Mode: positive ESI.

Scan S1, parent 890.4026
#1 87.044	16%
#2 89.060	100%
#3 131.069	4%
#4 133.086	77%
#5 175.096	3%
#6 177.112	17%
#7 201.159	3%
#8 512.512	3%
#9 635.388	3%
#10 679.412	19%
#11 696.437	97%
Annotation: Fragments with one fitting formula: 133.086 C6H13O3+, 89.060 C4H9O2+, 87.044 C4H7O2+. Possible markers: 133.086 (polyethylene glycol unit), 89.060 (polyethylene glycol unit). No formula scored well. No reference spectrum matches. Elutes at 2.7 min.

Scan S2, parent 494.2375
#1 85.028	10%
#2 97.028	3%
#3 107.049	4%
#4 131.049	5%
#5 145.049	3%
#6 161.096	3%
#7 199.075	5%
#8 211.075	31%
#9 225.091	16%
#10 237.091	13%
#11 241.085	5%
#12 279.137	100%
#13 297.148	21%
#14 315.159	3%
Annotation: Ion C25H36NO9+, likely [M+NH4]+ of C25H32O9; structure open. Much of the strong signal is not assigned to this ion. Elutes at 2.7 min.

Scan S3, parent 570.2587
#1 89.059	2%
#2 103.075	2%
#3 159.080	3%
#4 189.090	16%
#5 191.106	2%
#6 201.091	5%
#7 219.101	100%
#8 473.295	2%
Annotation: Tentative formulas, best first: C33H36N3O6+ (score 0.40, explains 76%). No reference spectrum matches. Elutes at 2.8 min.

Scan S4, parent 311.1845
#1 93.070	15% <C7H9+>
#2 95.049	14% <C6H7O+>
#3 99.044	22% <C5H7O2+>
#4 109.065	27% <C7H9O+>
#5 123.080	22% <C8H11O+>
#6 125.059	24% <C7H9O2+>
#7 125.096	30% <C8H13O+>
#8 149.096	17% <C10H13O+>
#9 165.091	15% <C10H13O2+>
#10 209.117	17% <C12H17O3+>
#11 249.146	25%
#12 251.126	15%
#13 293.136	62%
#14 311.183	100% <C17H27O5+ (precursor)>
Annotation: Ion formula probably C17H27O5+. A better scan would help confirm this. Confidence 0.84. Elutes at 2.8 min.

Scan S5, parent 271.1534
#1 97.065	37% <C6H9O+>
#2 99.044	38% <C5H7O2+>
#3 99.080	38% <C6H11O+>
#4 135.080	85% <C9H11O+>
#5 149.096	33% <C10H13O+>
#6 153.091	32% <C9H13O2+>
#7 165.069	85%
#8 165.127	40% <C11H17O+>
#9 183.080	65% <C13H11O+ (CH12O4 lost)>
#10 193.122	85% <C12H17O2+ (C2H6O3 lost)>
#11 195.101	45% <C11H15O3+ (C3H8O2 lost)>
#12 211.075	94%
#13 235.132	47% <C14H19O3+ (2 H2O lost)>
#14 271.152	100% <C14H23O5+ (precursor)>
Annotation: The ion is C14H23O5+. A better scan would help confirm this. Confidence 0.98. Elutes at 2.8 min.

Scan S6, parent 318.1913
#1 80.055	13%
#2 85.028	3%
#3 87.044	11% <C4H7O2+>
#4 89.060	100% <C4H9O2+>
#5 99.044	6% <C5H7O2+>
#6 102.067	10%
#7 109.065	3%
#8 123.080	3%
#9 133.086	34% <C6H13O3+>
#10 143.070	3%
#11 177.112	7% <C8H17O4+>
#12 225.077	2%
#13 265.142	9%
#14 283.153	3%
Annotation: Ion formula probably C15H28NO6+. A better scan would help confirm this. Confidence 0.74. Elutes at 2.8 min.

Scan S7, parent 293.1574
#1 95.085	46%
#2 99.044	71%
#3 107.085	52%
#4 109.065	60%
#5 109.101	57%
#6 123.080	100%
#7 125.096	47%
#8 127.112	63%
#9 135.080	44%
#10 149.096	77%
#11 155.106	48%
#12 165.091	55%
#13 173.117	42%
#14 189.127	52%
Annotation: Fragments with one fitting formula: 173.117 C9H17O3+, 165.091 C10H13O2+, 155.106 C9H15O2+, 149.096 C10H13O+, 135.080 C9H11O+, 127.112 C8H15O+, 125.096 C8H13O+, 123.080 C8H11O+, 109.101 C8H13+, 109.065 C7H9O+, 107.085 C8H11+, 99.044 C5H7O2+, 95.085 C7H11+. Tentative formulas, best first: C17H25O2S+ (score 0.31, explains 95%). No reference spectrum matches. Elutes at 2.8 min.

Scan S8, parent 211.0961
#1 91.054	4% <C7H7+>
#2 93.070	8% <C7H9+>
#3 95.085	4%
#4 103.054	4%
#5 105.070	4%
#6 121.065	17% <C8H9O+ (C3H6O3 lost)>
#7 125.059	6% <C7H9O2+ (C4H6O2 lost)>
#8 149.059	34% <C9H9O2+ (C2H6O2 lost)>
#9 161.059	5% <C10H9O2+ (CH6O2 lost)>
#10 166.062	5%
#11 167.070	100% <C9H11O3+ (C2H4O lost)>
#12 181.086	30% <C10H13O3+ (CH2O lost)>
#13 193.122	5%
#14 211.096	6% <C11H15O4+ (precursor)>
Annotation: The ion is C11H15O4+. A better scan would help confirm this. Confidence 0.98. Elutes at 2.9 min.

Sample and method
Species named by the depositors: Homo sapiens
Acquired on: Q Exactive
Preparation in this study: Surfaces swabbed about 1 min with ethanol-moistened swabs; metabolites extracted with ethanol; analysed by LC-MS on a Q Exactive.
Extract: ethanol
Material: surface swab
Setting: house
Title: Homechem LCMS data
Accession: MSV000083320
